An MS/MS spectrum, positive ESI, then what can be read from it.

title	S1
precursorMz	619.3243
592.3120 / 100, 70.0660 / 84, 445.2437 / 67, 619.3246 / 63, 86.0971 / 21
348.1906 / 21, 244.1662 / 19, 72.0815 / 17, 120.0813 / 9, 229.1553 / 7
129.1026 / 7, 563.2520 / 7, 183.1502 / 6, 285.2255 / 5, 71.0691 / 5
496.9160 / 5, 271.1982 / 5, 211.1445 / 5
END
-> Small ions: 129.1026 C6H13N2O+, 120.0813 C8H10N+, 86.0971 C5H12N+, 72.0815 C4H10N+. Formula: undetermined. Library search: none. Retention time: 12.2 min.

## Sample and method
Organism or sample type: Pseudomonas donghuensis
Acquired on: Q Exactive
Preparation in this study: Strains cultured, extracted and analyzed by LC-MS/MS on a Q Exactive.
Strain: HYS
Dataset: Tiny Earth JGI strains Batch 1
